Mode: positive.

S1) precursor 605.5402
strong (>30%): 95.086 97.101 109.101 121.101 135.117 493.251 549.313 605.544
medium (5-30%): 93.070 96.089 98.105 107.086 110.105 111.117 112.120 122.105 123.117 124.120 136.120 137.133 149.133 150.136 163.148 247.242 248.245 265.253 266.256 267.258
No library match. No confident formula. Low-mass fragments fit 111.117 C8H15+, 97.101 C7H13+. Elutes at 3001 s.

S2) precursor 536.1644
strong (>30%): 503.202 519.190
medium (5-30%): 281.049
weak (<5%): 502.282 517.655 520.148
Reads as siloxane background ion. A better scan would help confirm this. Estimated probability 0.93. Elutes at 3006 s.

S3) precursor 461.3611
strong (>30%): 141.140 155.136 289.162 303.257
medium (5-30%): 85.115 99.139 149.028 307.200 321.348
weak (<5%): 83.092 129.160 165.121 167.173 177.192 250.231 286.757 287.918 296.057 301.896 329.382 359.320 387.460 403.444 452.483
Best ion formula, uncertain: C29H49O4+. A better scan would help confirm this. Some main peaks are unassigned, so the spectrum may be mixed. Elutes at 3010 s.

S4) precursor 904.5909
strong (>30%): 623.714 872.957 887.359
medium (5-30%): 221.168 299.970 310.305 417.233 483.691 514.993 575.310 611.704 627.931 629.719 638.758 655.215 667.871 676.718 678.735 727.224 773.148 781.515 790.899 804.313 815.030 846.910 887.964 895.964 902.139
Best ion formula, uncertain: C47H87NO13P+. Some main peaks are unassigned, so the spectrum may be mixed. Elutes at 3023 s.

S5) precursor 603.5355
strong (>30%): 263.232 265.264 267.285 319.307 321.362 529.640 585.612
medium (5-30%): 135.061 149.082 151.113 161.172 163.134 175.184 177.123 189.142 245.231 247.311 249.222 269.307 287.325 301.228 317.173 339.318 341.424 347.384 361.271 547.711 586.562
Best ion formula, uncertain: C39H71O4+. Elutes at 3024 s.

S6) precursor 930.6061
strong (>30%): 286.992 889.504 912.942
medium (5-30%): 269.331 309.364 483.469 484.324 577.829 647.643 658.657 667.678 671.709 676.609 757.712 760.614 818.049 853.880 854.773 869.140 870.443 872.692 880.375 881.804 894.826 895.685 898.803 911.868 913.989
A weak lead: PI 40:5, C49H85O13P, [M+NH4]+. Elutes at 3037 s.

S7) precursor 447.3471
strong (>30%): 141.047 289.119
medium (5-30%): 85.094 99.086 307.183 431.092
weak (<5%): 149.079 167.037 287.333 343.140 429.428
Best ion formula, uncertain: C28H47O4+. A better scan would help confirm this. Some main peaks are unassigned, so the spectrum may be mixed. Elutes at 3050 s.

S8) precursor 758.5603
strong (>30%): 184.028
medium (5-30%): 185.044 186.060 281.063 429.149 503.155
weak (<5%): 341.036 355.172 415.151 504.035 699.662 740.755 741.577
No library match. Tentative formulas, best first: C42H81NO8P+ (67% of fragment height). Elutes at 3059 s.

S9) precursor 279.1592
strong (>30%): 149.023 [C8H5O3+]
weak (<5%): 93.070 95.086 106.011 107.085 109.101 111.081 121.101 123.080 123.117 137.096 [C9H13O+] 149.133 151.076 151.110 165.070 201.046 201.127 216.774 219.057 243.795
Tentatively Dibutyl phthalate, CCCCOC(=O)c1ccccc1C(=O)OCCCC or a related isomer (C16H22O4, [M+H]+). Estimated probability 0.51. Elutes at 3059 s.
Candidates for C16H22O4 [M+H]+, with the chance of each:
  Dibutyl phthalate, CCCCOC(=O)c1ccccc1C(=O)OCCCC 51%
  Diisobutyl phthalate, CC(C)COC(=O)c1ccccc1C(=O)OCC(C)C 7%
  MEHP, CCCCC(CC)COC(=O)c1ccccc1C(=O)O 5%
  something else 37%

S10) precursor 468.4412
strong (>30%): 368.352 [C23H46NO2+] 468.441 [precursor]
medium (5-30%): 311.295 [C20H39O2+] 328.321 [C20H42NO2+]
weak (<5%): 102.091 123.117 184.170 394.368 412.379 [C25H50NO3+ loss of C4H8]
Best ion formula, uncertain: C29H58NO3+. Estimated probability 0.60. Elutes at 3062 s.
Candidates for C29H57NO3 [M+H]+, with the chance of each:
  CCCCCCCCCCCCCCCCCC(=O)OCCN1C(C)(C)CC(O)CC1(C)C 46%
  something else 54%

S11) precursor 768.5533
strong (>30%): 184.061 [C8H10NO4+] 709.583
medium (5-30%): 627.632 708.599
weak (<5%): 482.493 526.518 584.663 585.620 707.576 710.639 750.713 751.661
Best ion formula, uncertain: C43H79NO8P+. A better scan would help confirm this. Estimated probability 0.70. Elutes at 3064 s.

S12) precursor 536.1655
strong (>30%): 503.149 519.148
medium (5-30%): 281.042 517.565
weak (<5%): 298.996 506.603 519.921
Reads as siloxane background ion. A better scan would help confirm this. Estimated probability 0.93. Elutes at 3068 s.

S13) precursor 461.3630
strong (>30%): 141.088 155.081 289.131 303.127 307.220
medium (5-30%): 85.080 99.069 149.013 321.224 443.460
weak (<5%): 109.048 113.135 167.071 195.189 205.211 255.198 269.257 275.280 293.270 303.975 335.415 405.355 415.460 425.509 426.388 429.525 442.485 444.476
Best ion formula, uncertain: C29H49O4+. A better scan would help confirm this. Some main peaks are unassigned, so the spectrum may be mixed. Elutes at 3073 s.

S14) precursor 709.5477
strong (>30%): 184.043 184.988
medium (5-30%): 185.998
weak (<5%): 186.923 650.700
Best ion formula, uncertain: C37H78N2O8P+. Estimated probability 0.52. Elutes at 3088 s.

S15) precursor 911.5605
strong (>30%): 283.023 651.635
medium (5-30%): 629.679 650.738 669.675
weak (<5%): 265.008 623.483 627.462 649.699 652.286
Best ion formula, uncertain: C47H85NaO13P+. Estimated probability 0.65. Elutes at 3091 s.

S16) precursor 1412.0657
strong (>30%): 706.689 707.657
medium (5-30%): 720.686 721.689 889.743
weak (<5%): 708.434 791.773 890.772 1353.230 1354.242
Composition C76H153N2O16P2+; not identified further. This ion alone may not settle the call. Some main peaks are unassigned, so the spectrum may be mixed. Elutes at 3091 s.

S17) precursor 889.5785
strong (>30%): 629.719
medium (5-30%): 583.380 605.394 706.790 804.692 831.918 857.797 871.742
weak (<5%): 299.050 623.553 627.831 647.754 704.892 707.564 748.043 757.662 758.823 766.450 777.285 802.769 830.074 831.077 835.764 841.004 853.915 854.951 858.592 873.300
Best ion formula, uncertain: C47H86O13P+. A better scan would help confirm this. Some main peaks are unassigned, so the spectrum may be mixed. Elutes at 3094 s.

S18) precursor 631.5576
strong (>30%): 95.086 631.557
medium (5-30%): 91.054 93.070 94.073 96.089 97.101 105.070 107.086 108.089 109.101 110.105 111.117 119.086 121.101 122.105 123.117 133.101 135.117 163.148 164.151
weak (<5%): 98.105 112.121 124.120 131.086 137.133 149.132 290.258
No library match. No confident formula. Low-mass fragments fit 137.133 C10H17+, 111.117 C8H15+, 97.101 C7H13+. Elutes at 3101 s.

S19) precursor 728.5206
strong (>30%): 146.982 [C2H5NaO4P+] 184.073 523.472 545.454 669.446 [C35H67NaO8P+ loss of C3H9N] 728.520 [precursor]
weak (<5%): 211.205 239.237 413.206 441.238 500.310 544.497 668.487
C38H76NNaO8P+; most likely C38H76NO8P as [M+Na]+. No structure assigned. Estimated probability 0.90. Elutes at 3103 s.

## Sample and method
Sample origin: Homo sapiens
Mass spectrometer: LTQ Orbitrap Velos
Sample metadata: material: primary lung fibroblasts; treatment: mock infection (control); time: 48 h; method: lipidomics LC-MS/MS, HSST3 column, positive mode
Data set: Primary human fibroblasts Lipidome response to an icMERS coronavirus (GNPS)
